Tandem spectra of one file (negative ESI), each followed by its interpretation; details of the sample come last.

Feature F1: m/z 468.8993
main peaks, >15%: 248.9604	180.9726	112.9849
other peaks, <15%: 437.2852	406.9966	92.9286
Reads as salt cluster ion (C7H3O10F6Na3K-). Estimated probability 0.67. RT 20.0 min. Collision energy 25.

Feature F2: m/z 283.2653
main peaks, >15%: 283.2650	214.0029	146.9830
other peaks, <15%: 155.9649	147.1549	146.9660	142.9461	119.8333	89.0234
Best ion formula, uncertain: C18H35O2-. This scan alone may not settle the call. The spectrum may be mixed. RT 20.0 min. Collision energy 25.

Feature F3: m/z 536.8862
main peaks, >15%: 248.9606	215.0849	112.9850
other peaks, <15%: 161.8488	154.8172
Reads as inorganic or metal-containing ion. Estimated probability 0.65. RT 20.0 min. Collision energy 25.

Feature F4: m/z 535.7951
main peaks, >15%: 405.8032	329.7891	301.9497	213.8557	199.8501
Reads as inorganic or metal-containing ion. Estimated probability 0.65. RT 20.0 min. Collision energy 25.

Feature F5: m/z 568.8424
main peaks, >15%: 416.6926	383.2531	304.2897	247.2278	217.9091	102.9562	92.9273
Reads as inorganic or metal-containing ion. Estimated probability 0.65. RT 20.0 min. Collision energy 25.

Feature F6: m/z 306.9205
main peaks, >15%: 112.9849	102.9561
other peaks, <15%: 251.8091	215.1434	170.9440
Reads as inorganic or metal-containing ion. Estimated probability 0.80. RT 20.0 min. Collision energy 25.

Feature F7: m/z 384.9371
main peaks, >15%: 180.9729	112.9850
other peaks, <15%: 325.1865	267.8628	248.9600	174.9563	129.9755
Reads as salt cluster ion (C6O6F9Na2-). Estimated probability 0.96. RT 20.0 min. Collision energy 25.

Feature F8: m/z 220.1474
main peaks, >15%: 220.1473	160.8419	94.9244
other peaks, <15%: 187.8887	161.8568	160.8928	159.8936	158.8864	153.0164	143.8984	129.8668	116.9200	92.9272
Reads as inorganic or metal-containing ion. Estimated probability 0.80. RT 20.0 min. Collision energy 25.

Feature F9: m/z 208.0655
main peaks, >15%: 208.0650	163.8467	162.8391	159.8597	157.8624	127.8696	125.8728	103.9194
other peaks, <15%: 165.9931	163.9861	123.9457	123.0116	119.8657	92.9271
Reads as inorganic or metal-containing ion. Estimated probability 0.80. The spectrum may be mixed. RT 20.0 min. Collision energy 25.

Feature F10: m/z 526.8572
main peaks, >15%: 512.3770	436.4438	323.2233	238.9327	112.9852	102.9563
Reads as inorganic or metal-containing ion. Estimated probability 0.80. RT 20.0 min. Collision energy 25.

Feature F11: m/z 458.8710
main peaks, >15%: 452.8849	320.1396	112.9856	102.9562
Reads as inorganic or metal-containing ion. Estimated probability 0.65. RT 20.0 min. Collision energy 25.

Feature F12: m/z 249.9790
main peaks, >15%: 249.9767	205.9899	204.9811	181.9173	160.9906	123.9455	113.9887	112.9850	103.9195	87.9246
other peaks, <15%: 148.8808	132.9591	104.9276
Reads as inorganic or metal-containing ion. Estimated probability 0.80. RT 20.0 min. Collision energy 25.

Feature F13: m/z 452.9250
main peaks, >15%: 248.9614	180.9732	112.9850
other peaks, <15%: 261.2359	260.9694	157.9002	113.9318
Reads as inorganic or metal-containing ion. Estimated probability 0.80. RT 20.0 min. Collision energy 25.

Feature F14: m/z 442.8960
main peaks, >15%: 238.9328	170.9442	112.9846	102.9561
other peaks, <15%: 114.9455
Reads as inorganic or metal-containing ion. Estimated probability 0.80. RT 20.0 min. Collision energy 25.

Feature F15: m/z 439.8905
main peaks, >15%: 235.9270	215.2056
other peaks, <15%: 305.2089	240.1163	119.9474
Reads as inorganic or metal-containing ion. This scan alone may not settle the call. Estimated probability 0.78. RT 20.0 min. Collision energy 25.

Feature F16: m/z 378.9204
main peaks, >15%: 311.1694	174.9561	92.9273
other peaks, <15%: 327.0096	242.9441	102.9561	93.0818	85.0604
Reads as inorganic or metal-containing ion. Estimated probability 0.80. The spectrum may be mixed. RT 20.0 min. Collision energy 25.

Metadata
Species: Homo sapiens
Acquired on: ABI Sciex 6600 TripleTOF
Material: Cultured cells
Genotype: wild type
Strain: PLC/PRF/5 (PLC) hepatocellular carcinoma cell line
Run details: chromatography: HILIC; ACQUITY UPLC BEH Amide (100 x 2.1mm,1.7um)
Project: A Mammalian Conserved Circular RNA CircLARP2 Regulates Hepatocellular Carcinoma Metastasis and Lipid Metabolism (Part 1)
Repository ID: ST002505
